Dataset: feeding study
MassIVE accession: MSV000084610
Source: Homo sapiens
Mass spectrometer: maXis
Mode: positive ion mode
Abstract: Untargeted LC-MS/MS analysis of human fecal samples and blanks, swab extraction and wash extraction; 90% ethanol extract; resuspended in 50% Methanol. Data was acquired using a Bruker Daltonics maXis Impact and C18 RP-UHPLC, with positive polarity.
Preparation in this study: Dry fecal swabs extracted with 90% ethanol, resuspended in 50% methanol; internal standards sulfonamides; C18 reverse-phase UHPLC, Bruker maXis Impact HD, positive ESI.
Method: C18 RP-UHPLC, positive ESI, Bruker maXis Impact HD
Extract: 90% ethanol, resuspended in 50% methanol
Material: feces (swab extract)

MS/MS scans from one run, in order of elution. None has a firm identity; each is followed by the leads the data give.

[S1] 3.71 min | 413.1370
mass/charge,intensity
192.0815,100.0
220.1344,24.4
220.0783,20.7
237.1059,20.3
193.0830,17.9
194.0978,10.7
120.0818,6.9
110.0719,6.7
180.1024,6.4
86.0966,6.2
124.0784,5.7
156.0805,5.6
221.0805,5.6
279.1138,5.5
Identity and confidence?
Tentatively carbamazepine N-glucuronide, O=C(O)C1OC(NC(=O)N2c3ccccc3C=Cc3ccccc32)C(O)C(O)C1O (C21H20N2O7, [M+H]+). Estimated probability 0.54.
Structure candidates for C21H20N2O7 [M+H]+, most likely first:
  carbamazepine N-glucuronide, O=C(O)C1OC(NC(=O)N2c3ccccc3C=Cc3ccccc32)C(O)C(O)C1O: 54%
  not listed: 46%
Annotated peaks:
  279.1138 C17H15N2O2+
  194.0978 C14H12N+
  192.0815 C14H10N+
  180.1024 C10H14NO2+
  156.0805 C11H10N+
  120.0818 C8H10N+
  86.0966 C5H12N+

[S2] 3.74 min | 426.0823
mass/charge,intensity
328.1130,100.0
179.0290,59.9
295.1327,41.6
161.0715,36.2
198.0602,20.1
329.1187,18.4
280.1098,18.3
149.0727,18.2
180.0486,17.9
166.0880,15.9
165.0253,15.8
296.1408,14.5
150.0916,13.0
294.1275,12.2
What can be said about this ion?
Likely formula C17H19N3O6S2 ([M+H]+, ion C17H20N3O6S2+). A better scan would help confirm this. Estimated probability 0.80.
Annotated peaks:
  328.1130 C17H18N3O2S+ (H2O4S lost)
  294.1275 C14H20N3O2S+
  161.0715 C9H9N2O+
  150.0916 C9H12NO+
  149.0727 C5H13N2OS+

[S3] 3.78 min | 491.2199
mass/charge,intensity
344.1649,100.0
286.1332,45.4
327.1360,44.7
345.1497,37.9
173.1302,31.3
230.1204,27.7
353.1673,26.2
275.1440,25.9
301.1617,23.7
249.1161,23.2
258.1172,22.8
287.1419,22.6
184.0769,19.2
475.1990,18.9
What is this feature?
Formula candidates: C25H35N2O6S+ (score 0.30, explains 100%); C28H31N2O6+ (score 0.14, explains 95%); C28H32ClN4O2+ (score 0.09, explains 100%).

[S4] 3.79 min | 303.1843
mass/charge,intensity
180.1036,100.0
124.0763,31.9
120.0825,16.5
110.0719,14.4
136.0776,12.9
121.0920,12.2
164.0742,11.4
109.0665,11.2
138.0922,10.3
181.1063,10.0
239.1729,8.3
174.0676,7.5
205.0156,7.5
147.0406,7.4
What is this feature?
Low-mass fragments fit 109.0665 C7H9O+.

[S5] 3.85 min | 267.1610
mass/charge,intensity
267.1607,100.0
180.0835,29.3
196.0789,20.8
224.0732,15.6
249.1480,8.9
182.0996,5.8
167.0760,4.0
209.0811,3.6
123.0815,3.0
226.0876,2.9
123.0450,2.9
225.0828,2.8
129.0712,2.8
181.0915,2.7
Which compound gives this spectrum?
Ion formula probably C15H23O4+. A better scan would help confirm this.

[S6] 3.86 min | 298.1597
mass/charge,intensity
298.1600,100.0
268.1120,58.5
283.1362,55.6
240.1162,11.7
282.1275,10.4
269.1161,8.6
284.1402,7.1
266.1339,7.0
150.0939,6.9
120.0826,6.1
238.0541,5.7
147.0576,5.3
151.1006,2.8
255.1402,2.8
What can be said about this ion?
Losses from the precursor: CH4O to 266.1339. Formula candidates: C14H24N3O2S+ (score 0.09, explains 93%).

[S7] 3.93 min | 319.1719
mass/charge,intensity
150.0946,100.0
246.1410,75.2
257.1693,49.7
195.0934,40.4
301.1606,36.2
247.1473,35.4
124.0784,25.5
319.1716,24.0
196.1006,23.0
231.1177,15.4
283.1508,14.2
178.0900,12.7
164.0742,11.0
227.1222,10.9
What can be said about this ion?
Losses from the precursor: H2O to 301.1606, 2 H2O to 283.1508.

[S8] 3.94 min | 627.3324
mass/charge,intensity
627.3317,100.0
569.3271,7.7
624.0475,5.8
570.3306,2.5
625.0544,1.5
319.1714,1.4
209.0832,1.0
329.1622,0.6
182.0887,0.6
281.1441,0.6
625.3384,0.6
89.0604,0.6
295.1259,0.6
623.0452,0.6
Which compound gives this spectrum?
Low-mass fragments fit 89.0604 C4H9O2+.

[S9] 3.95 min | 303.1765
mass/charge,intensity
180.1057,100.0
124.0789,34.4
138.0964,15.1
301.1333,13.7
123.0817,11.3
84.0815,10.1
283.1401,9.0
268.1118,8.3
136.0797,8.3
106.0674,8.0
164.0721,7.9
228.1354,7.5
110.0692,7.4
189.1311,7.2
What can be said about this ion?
Low-mass fragments fit 84.0815 C5H10N+.

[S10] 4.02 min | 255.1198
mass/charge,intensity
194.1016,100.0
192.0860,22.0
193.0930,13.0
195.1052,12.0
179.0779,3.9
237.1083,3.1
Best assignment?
Unassigned.

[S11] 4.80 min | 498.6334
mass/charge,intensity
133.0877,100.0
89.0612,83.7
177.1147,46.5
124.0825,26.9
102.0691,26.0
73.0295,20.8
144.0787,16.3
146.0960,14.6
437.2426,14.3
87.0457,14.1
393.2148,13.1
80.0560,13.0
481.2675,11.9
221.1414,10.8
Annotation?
Low-mass fragments fit 89.0612 C4H9O2+, 87.0457 C4H7O2+, 73.0295 C3H5O2+.

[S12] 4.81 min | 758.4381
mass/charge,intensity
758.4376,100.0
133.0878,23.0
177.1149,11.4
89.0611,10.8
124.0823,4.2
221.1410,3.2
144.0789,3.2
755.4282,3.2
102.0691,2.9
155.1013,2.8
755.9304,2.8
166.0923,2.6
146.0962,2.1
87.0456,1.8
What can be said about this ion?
Low-mass fragments fit 89.0611 C4H9O2+, 87.0456 C4H7O2+.

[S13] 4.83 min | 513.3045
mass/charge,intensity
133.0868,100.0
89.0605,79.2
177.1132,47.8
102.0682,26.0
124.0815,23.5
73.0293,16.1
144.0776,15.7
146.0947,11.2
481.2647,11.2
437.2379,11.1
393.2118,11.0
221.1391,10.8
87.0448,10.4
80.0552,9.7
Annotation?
Low-mass fragments fit 89.0605 C4H9O2+, 87.0448 C4H7O2+, 73.0293 C3H5O2+.

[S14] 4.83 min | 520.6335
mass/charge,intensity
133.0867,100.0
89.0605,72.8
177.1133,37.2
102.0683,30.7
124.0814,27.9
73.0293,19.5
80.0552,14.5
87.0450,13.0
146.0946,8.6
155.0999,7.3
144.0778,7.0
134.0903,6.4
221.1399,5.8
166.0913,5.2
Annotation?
Low-mass fragments fit 89.0605 C4H9O2+, 87.0450 C4H7O2+, 73.0293 C3H5O2+.

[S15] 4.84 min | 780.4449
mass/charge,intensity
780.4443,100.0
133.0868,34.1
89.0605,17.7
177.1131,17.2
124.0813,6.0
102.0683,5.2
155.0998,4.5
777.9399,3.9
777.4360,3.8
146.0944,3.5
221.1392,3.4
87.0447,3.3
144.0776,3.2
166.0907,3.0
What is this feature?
Low-mass fragments fit 89.0605 C4H9O2+, 87.0447 C4H7O2+.

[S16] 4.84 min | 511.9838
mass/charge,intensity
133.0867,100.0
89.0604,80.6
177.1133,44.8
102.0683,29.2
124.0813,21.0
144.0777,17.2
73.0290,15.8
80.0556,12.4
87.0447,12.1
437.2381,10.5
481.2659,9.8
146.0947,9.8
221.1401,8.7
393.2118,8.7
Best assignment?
Low-mass fragments fit 89.0604 C4H9O2+, 87.0447 C4H7O2+, 73.0290 C3H5O2+.

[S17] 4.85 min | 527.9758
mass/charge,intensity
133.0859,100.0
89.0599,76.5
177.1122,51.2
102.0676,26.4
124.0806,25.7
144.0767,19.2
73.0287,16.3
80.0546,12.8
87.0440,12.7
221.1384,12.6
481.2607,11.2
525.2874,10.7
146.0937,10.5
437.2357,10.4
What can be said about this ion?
Low-mass fragments fit 89.0599 C4H9O2+, 87.0440 C4H7O2+, 73.0287 C3H5O2+.

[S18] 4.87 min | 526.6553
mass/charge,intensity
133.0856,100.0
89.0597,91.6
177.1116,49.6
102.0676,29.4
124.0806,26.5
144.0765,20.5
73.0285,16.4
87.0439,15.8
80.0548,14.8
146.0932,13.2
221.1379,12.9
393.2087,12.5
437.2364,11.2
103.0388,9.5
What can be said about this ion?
Low-mass fragments fit 89.0597 C4H9O2+, 87.0439 C4H7O2+, 73.0285 C3H5O2+.

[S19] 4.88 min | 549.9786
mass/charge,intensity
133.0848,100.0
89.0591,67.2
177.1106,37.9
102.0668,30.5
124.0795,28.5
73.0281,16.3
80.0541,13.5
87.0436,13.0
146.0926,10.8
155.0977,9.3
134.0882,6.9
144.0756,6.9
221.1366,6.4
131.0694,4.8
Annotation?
Low-mass fragments fit 89.0591 C4H9O2+, 87.0436 C4H7O2+, 73.0281 C3H5O2+.

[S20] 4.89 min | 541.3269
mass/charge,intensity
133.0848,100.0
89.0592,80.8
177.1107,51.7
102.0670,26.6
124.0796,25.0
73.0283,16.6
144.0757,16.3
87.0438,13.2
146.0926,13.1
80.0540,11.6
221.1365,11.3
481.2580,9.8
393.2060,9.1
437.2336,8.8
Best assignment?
Low-mass fragments fit 89.0592 C4H9O2+, 87.0438 C4H7O2+, 73.0283 C3H5O2+.

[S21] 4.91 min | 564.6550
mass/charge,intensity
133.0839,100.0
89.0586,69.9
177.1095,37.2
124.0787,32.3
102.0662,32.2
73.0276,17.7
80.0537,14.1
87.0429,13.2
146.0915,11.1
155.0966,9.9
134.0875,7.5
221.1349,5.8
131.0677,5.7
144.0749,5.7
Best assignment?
Low-mass fragments fit 144.0749 C5H10N3O2+, 89.0586 C4H9O2+, 87.0429 C4H7O2+, 73.0276 C3H5O2+.

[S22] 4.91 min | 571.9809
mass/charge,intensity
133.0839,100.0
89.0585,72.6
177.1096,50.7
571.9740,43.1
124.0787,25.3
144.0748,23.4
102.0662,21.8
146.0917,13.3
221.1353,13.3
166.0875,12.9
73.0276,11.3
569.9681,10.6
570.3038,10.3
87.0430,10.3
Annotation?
Low-mass fragments fit 144.0748 C5H10N3O2+, 89.0585 C4H9O2+, 87.0430 C4H7O2+, 73.0276 C3H5O2+.

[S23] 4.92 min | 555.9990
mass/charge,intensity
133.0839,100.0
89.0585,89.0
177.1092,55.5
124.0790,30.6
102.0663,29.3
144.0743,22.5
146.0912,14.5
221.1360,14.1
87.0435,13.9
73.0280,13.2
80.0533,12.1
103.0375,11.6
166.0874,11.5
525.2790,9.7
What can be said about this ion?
Low-mass fragments fit 103.0375 C4H7O3+, 89.0585 C4H9O2+, 87.0435 C4H7O2+, 73.0280 C3H5O2+.

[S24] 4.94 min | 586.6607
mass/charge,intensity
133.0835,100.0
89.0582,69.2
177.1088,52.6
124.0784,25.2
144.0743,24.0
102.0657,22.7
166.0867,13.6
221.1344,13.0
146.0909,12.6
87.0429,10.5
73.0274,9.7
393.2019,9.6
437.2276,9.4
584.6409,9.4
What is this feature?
Low-mass fragments fit 89.0582 C4H9O2+, 87.0429 C4H7O2+, 73.0274 C3H5O2+.

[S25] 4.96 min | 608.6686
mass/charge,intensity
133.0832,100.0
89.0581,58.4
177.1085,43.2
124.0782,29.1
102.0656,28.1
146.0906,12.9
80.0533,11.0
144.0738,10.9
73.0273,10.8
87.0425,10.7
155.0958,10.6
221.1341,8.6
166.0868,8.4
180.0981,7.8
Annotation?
Low-mass fragments fit 146.0906 C5H12N3O2+, 89.0581 C4H9O2+, 87.0425 C4H7O2+, 73.0273 C3H5O2+.

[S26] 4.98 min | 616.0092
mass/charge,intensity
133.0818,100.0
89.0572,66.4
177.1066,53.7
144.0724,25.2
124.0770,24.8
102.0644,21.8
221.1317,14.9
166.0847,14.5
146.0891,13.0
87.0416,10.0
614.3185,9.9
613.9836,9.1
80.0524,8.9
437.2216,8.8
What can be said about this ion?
Low-mass fragments fit 102.0644 C3H8N3O+.

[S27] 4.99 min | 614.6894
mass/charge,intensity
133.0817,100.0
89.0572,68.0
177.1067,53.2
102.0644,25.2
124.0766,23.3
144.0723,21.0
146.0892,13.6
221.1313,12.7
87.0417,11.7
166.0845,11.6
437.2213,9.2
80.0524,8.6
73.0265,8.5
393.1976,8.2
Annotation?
Low-mass fragments fit 102.0644 C3H8N3O+, 73.0265 C3H5O2+.

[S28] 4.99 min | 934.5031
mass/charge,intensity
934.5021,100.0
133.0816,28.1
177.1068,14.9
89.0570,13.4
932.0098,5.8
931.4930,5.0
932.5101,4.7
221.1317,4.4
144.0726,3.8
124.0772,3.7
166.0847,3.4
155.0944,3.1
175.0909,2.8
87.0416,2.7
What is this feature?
Low-mass fragments fit 124.0772 C7H10NO+.

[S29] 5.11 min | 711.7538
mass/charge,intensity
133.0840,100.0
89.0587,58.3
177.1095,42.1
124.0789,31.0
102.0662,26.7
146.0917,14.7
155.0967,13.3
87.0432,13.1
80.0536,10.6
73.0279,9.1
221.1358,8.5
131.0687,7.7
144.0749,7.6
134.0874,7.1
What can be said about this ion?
Low-mass fragments fit 144.0749 C5H10N3O2+, 89.0587 C4H9O2+, 87.0432 C4H7O2+, 73.0279 C3H5O2+.
